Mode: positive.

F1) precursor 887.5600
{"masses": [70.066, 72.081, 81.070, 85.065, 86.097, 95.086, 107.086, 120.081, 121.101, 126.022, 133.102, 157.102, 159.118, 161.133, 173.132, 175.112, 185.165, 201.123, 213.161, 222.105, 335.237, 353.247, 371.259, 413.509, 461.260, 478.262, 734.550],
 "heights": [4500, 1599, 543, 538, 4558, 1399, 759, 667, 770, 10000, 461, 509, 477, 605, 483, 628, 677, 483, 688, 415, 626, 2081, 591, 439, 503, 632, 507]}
Small ions: 161.133 C12H17+, 157.102 C12H13+, 121.101 C9H13+, 120.081 C8H10N+, 107.086 C8H11+, 95.086 C7H11+, 86.097 C5H12N+, 85.065 C5H9O+, 81.070 C6H9+, 72.081 C4H10N+, 70.066 C4H8N+. Often a marker: 86.097 (leucine or isoleucine immonium), 70.066 (proline immonium); isomers are possible. Retention time: 3.8 min.

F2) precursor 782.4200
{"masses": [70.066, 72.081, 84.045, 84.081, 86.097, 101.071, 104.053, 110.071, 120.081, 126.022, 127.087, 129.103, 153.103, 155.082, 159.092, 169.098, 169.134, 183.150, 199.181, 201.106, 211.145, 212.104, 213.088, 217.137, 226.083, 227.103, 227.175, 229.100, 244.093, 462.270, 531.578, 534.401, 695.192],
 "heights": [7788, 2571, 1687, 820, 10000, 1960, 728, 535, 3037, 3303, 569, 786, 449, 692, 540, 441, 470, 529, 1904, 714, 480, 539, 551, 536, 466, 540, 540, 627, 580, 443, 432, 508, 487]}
Small ions: 159.092 C10H11N2+, 155.082 C7H11N2O2+, 127.087 C6H11N2O+, 120.081 C8H10N+, 110.071 C5H8N3+, 101.071 C4H9N2O+, 86.097 C5H12N+, 84.081 C5H10N+, 84.045 C4H6NO+, 72.081 C4H10N+, 70.066 C4H8N+. Often a marker: 120.081 (phenylalanine immonium), 86.097 (leucine or isoleucine immonium), 84.045 (glutamate or glutamine fragment); isomers are possible. Retention time: 3.9 min.

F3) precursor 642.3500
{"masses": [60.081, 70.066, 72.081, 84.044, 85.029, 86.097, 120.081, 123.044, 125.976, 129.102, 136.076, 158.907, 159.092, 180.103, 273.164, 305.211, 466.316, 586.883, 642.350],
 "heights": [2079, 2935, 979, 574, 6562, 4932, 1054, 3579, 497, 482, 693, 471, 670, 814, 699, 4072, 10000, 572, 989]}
Small ions: 159.092 C10H11N2+, 136.076 C8H10NO+, 123.044 C7H7O2+, 120.081 C8H10N+, 86.097 C5H12N+, 85.029 C4H5O2+, 84.044 C4H6NO+, 72.081 C4H10N+, 70.066 C4H8N+, 60.081 C3H10N+. Often a marker: 86.097 (leucine or isoleucine immonium), 85.029 (the acylcarnitine marker), 70.066 (proline immonium); isomers are possible. Retention time: 4.3 min.

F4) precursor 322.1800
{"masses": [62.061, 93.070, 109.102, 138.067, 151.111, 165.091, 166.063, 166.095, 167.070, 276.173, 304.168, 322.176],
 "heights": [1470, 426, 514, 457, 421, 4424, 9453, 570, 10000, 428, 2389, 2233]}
Small ions: 109.102 C8H13+, 62.061 C2H8NO+. Retention time: 4.4 min.

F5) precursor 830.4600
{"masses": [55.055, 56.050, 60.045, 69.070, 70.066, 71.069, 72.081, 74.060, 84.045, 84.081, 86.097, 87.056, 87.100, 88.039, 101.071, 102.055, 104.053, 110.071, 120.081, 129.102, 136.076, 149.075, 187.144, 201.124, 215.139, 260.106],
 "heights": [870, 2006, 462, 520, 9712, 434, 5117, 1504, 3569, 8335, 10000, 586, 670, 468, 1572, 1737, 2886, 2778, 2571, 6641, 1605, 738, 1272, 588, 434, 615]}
Small ions: 136.076 C8H10NO+, 120.081 C8H10N+, 110.071 C5H8N3+, 102.055 C4H8NO2+, 101.071 C4H9N2O+, 87.056 C3H7N2O+, 86.097 C5H12N+, 84.081 C5H10N+, 84.045 C4H6NO+, 74.060 C3H8NO+, 72.081 C4H10N+, 70.066 C4H8N+, 69.070 C5H9+, 56.050 C3H6N+, 55.055 C4H7+. Often a marker: 136.076 (tyrosine immonium), 120.081 (phenylalanine immonium), 110.071 (histidine immonium); isomers are possible. Retention time: 4.5 min.

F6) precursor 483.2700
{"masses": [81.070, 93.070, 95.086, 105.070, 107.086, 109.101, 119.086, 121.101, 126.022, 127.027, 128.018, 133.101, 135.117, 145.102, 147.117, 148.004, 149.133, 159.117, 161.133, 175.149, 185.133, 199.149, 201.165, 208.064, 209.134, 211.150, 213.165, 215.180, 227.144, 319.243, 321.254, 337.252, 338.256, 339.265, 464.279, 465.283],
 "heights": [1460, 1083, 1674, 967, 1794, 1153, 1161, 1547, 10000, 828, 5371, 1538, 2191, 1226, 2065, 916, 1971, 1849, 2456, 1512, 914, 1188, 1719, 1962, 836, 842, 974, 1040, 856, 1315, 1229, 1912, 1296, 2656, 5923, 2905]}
Small ions: 161.133 C12H17+, 159.117 C12H15+, 149.133 C11H17+, 147.117 C11H15+, 145.102 C11H13+, 135.117 C10H15+, 133.101 C10H13+, 121.101 C9H13+, 119.086 C9H11+, 109.101 C8H13+, 107.086 C8H11+, 105.070 C8H9+, 95.086 C7H11+, 93.070 C7H9+, 81.070 C6H9+. Retention time: 4.5 min.

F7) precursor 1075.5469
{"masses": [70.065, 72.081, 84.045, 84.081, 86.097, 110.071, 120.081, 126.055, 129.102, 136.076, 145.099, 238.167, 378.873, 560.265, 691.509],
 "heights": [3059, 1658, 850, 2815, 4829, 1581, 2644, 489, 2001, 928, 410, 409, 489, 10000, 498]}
Small ions: 136.076 C8H10NO+, 120.081 C8H10N+, 110.071 C5H8N3+, 86.097 C5H12N+, 84.081 C5H10N+, 84.045 C4H6NO+, 72.081 C4H10N+, 70.065 C4H8N+. Often a marker: 120.081 (phenylalanine immonium), 110.071 (histidine immonium), 86.097 (leucine or isoleucine immonium); isomers are possible. Retention time: 4.7 min.

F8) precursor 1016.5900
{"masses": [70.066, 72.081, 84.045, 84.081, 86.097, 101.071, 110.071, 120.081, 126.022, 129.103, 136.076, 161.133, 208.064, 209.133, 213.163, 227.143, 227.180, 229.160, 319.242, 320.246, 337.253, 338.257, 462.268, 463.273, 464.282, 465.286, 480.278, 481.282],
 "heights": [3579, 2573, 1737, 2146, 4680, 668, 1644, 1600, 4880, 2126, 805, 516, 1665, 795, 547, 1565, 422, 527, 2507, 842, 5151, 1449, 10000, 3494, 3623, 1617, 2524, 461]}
Small ions: 161.133 C12H17+, 136.076 C8H10NO+, 120.081 C8H10N+, 110.071 C5H8N3+, 101.071 C4H9N2O+, 86.097 C5H12N+, 84.081 C5H10N+, 84.045 C4H6NO+, 72.081 C4H10N+, 70.066 C4H8N+. Often a marker: 120.081 (phenylalanine immonium), 110.071 (histidine immonium), 86.097 (leucine or isoleucine immonium); isomers are possible. Retention time: 4.8 min.

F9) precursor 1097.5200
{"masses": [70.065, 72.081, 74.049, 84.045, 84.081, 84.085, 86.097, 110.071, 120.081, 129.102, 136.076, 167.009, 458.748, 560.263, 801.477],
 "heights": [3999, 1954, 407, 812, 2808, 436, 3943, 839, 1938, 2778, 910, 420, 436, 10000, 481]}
Small ions: 136.076 C8H10NO+, 120.081 C8H10N+, 110.071 C5H8N3+, 86.097 C5H12N+, 84.081 C5H10N+, 84.045 C4H6NO+, 72.081 C4H10N+, 70.065 C4H8N+. Often a marker: 120.081 (phenylalanine immonium), 86.097 (leucine or isoleucine immonium), 84.081 (lysine or pipecolate immonium); isomers are possible. Retention time: 4.9 min.

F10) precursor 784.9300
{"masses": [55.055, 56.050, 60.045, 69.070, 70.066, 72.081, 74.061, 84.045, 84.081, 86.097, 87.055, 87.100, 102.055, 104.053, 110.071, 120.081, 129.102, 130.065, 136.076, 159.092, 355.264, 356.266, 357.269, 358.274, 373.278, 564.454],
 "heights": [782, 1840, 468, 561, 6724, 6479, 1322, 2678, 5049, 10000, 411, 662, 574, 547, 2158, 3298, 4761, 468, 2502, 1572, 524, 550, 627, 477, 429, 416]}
Small ions: 159.092 C10H11N2+, 136.076 C8H10NO+, 120.081 C8H10N+, 110.071 C5H8N3+, 102.055 C4H8NO2+, 86.097 C5H12N+, 84.081 C5H10N+, 84.045 C4H6NO+, 74.061 C3H8NO+, 72.081 C4H10N+, 70.066 C4H8N+, 69.070 C5H9+, 56.050 C3H6N+, 55.055 C4H7+. Often a marker: 159.092 (tryptophan immonium), 136.076 (tyrosine immonium), 120.081 (phenylalanine immonium); isomers are possible. Retention time: 5.0 min.

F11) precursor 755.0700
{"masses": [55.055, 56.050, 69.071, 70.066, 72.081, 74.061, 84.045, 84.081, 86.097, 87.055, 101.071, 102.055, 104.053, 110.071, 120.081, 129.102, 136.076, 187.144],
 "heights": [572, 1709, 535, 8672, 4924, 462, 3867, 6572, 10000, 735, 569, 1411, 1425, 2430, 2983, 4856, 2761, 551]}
Small ions: 136.076 C8H10NO+, 120.081 C8H10N+, 110.071 C5H8N3+, 102.055 C4H8NO2+, 101.071 C4H9N2O+, 87.055 C3H7N2O+, 86.097 C5H12N+, 84.081 C5H10N+, 84.045 C4H6NO+, 72.081 C4H10N+, 70.066 C4H8N+, 69.071 C5H9+, 56.050 C3H6N+, 55.055 C4H7+. Often a marker: 136.076 (tyrosine immonium), 120.081 (phenylalanine immonium), 110.071 (histidine immonium); isomers are possible. Retention time: 5.1 min.

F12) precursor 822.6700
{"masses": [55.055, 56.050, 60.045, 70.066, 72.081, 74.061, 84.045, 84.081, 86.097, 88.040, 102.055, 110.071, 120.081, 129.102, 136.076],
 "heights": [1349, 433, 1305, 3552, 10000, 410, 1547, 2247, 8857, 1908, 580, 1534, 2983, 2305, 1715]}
Small ions: 136.076 C8H10NO+, 120.081 C8H10N+, 110.071 C5H8N3+, 102.055 C4H8NO2+, 88.040 C3H6NO2+, 86.097 C5H12N+, 84.081 C5H10N+, 84.045 C4H6NO+, 72.081 C4H10N+, 70.066 C4H8N+, 60.045 C2H6NO+, 55.055 C4H7+. Often a marker: 136.076 (tyrosine immonium), 120.081 (phenylalanine immonium), 110.071 (histidine immonium); isomers are possible. Retention time: 5.2 min.

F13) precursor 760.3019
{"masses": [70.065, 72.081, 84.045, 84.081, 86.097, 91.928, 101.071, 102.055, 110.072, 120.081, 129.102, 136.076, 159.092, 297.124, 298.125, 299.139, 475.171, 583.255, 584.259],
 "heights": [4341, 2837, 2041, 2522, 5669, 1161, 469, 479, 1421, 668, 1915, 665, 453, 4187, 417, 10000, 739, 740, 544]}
Small ions: 136.076 C8H10NO+, 120.081 C8H10N+, 110.072 C5H8N3+, 86.097 C5H12N+, 84.081 C5H10N+, 84.045 C4H6NO+, 72.081 C4H10N+, 70.065 C4H8N+. Often a marker: 86.097 (leucine or isoleucine immonium), 84.081 (lysine or pipecolate immonium), 84.045 (glutamate or glutamine fragment); isomers are possible. Retention time: 5.2 min.

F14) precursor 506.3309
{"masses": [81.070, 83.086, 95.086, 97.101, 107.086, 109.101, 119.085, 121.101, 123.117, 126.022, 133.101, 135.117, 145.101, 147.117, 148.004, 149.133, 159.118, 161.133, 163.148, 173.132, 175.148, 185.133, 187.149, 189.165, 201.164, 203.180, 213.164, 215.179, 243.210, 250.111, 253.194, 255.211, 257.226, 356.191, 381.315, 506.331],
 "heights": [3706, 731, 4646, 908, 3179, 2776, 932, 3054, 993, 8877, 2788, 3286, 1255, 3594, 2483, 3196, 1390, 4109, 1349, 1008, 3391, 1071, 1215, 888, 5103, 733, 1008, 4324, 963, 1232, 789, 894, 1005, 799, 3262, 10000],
 "ion": ["C6H9+", "C6H11+", "C7H11+", "C7H13+", "C8H11+", "C8H13+", "C9H11+", "C9H13+", "C9H15+", "C2H8NO3S+", "C10H13+", "C10H15+", "C11H13+", "C11H15+", "", "C11H17+", "C12H15+", "C12H17+", "C12H19+", "C13H17+", "C13H19+", "C14H17+", "C14H19+", "C14H21+", "C15H21+", "C15H23+", "C16H21+", "C16H23+", "C18H27+", "C10H20NO4S+", "", "C19H27+", "C19H29+", "C18H30NO4S+", "C27H41O+", "precursor"]}
[M+H-2H2O]+ of C29H51NO6S; a weak lead is 3alpha,7alpha-dihydroxy-5beta-cholestan-26-oyl taurine, CC(CCCC(C)C1CCC2C3C(O)CC4CC(O)CCC4(C)C3CCC12C)C(=O)NCCS(=O)(=O)O or something close to it. Retention time: 5.3 min.
Possible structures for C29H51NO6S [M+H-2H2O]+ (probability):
- 3alpha,7alpha-dihydroxy-5beta-cholestan-26-oyl taurine, CC(CCCC(C)C1CCC2C3C(O)CC4CC(O)CCC4(C)C3CCC12C)C(=O)NCCS(=O)(=O)O 0.39
- not listed 0.61

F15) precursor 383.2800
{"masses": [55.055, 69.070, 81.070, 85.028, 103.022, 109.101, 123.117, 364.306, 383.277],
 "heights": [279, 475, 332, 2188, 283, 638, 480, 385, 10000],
 "ion": ["C4H7+", "C5H9+", "C6H9+", "C4H5O2+", "", "C8H13+", "C9H15+", "", "precursor"]}
Likely formula C22H38O5 ([M+H]+, ion C22H39O5+). Retention time: 5.3 min.
Possible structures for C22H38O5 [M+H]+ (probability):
- misoprostol, CCCCC(C)(O)CC=CC1C(O)CC(=O)C1CCCCCCC(=O)OC 0.29
- CCCCCCCCCCCCCCCC(O)=C1C(=O)CC(CO)OC1=O 0.04
- not listed 0.67

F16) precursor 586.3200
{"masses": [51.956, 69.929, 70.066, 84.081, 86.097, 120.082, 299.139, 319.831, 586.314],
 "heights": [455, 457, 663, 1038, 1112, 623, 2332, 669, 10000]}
Small ions: 120.082 C8H10N+, 86.097 C5H12N+, 84.081 C5H10N+, 70.066 C4H8N+. Often a marker: 120.082 (phenylalanine immonium), 86.097 (leucine or isoleucine immonium), 84.081 (lysine or pipecolate immonium); isomers are possible. Formula candidates: C36H45ClN3O2+ 0.24. Retention time: 5.3 min.

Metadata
Sample origin: Mus musculus
Instrument: Q Exactive
Study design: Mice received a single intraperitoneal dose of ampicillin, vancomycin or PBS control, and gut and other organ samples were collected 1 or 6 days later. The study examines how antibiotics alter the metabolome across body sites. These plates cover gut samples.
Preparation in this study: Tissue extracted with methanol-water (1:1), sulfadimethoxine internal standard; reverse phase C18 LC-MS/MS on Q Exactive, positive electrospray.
Extract: methanol-water (1:1)
Method: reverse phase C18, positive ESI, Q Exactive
Material: jejunum
Data set: ABX 3D Mouse Plates 1-16
MassIVE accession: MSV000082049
